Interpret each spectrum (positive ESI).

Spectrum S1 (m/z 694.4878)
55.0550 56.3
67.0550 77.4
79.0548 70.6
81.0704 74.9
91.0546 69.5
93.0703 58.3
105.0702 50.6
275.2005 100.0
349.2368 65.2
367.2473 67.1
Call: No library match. Candidate ion formulas, none certain: C39H68NO9+ (95% of fragment height). The first would be C39H67NO9 as [M+H]+. Under C39H68NO9+: fragments: 367.2473 C21H35O5+, 349.2368 C21H33O4+, 275.2005 C18H27O2+, 105.0702 C8H9+, 93.0703 C7H9+, 91.0546 C7H7+, 81.0704 C6H9+, 79.0548 C6H7+, 67.0550 C5H7+, 55.0550 C4H7+. CE 27.5.

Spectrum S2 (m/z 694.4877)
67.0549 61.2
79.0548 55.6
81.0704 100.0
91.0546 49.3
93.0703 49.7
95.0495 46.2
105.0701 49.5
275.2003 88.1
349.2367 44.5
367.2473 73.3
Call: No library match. Candidate ion formulas, none certain: C39H68NO9+ (100% of fragment height). The first would be C39H67NO9 as [M+H]+. Under C39H68NO9+: fragment formulas: 367.2473 C21H35O5+, 349.2367 C21H33O4+, 275.2003 C18H27O2+, 105.0701 C8H9+, 95.0495 C6H7O+, 93.0703 C7H9+, 91.0546 C7H7+, 81.0704 C6H9+, 79.0548 C6H7+, 67.0549 C5H7+. CE 27.5.

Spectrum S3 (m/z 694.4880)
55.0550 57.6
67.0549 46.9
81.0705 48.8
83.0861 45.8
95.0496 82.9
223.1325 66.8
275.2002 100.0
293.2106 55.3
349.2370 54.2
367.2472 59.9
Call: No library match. Candidate ion formulas, none certain: C39H68NO9+ (95% of fragment height). The first would be C39H67NO9 as [M+H]+. Under C39H68NO9+: main product ions: 367.2472 C21H35O5+, 349.2370 C21H33O4+, 293.2106 C18H29O3+, 275.2002 C18H27O2+, 223.1325 C13H19O3+, 95.0496 C6H7O+, 83.0861 C6H11+, 81.0705 C6H9+, 67.0549 C5H7+, 55.0550 C4H7+. CE 27.5.

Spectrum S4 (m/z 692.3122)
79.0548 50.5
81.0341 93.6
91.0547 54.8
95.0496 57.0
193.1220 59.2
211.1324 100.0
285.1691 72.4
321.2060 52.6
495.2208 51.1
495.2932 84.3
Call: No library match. No confident formula. Fragments with one fitting formula: 95.0496 C6H7O+, 91.0547 C7H7+, 81.0341 C5H5O+, 79.0548 C6H7+. Possible markers: 91.0547 (benzyl or tropylium). CE 27.5.

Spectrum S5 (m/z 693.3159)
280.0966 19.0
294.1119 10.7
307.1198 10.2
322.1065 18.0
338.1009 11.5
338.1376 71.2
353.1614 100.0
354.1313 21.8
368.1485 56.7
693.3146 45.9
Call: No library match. Candidate ion formulas, none certain: C41H45N2O8+ (100% of fragment height). CE 27.5.

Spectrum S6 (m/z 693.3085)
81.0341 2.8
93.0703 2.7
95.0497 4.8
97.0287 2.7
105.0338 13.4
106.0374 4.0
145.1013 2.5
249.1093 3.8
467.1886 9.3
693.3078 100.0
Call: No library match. Candidate ion formulas, none certain: C33H50NaO14+ (94% of fragment height); C30H49N2O16+ (100% of fragment height). Fragments with one fitting formula: 145.1013 C11H13+, 97.0287 C5H5O2+, 95.0497 C6H7O+, 93.0703 C7H9+, 81.0341 C5H5O+. CE 27.5.

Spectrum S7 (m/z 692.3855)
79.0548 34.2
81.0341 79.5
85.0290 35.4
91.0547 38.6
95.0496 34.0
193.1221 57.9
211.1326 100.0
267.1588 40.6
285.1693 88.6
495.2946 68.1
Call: Tentatively the lipid MGDG 24:4;O4 (C33H54O14, [M+NH4]+). CE 27.5.
Fragment ions: 495.2946 C27H43O8+; 285.1693 C15H25O5+; 267.1588 C15H23O4+; 211.1326 C12H19O3+; 193.1221 C12H17O2+; 95.0496 C6H7O+; 91.0547 C7H7+; 85.0290 C4H5O2+; 81.0341 C5H5O+; 79.0548 C6H7+

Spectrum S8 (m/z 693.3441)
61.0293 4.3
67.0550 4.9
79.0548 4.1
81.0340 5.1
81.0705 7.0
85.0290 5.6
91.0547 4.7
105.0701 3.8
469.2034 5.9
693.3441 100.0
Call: C34H54NaO13+; most likely C34H54O13 as [M+Na]+. No structure assigned. CE 27.5.
Fragment ions: 693.3441 C34H54NaO13+ (precursor); 469.2034 C21H34NaO10+; 105.0701 C8H9+; 91.0547 C7H7+; 85.0290 C4H5O2+; 81.0705 C6H9+; 81.0340 C5H5O+; 79.0548 C6H7+; 67.0550 C5H7+; 61.0293 C2H5O2+

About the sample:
Species named by the depositors: Aconitum carmichaelii
Acquired on: Q Exactive
Project: Reference metabolome of Aconitum carmichaelii, several tissues, redundant spectra removed
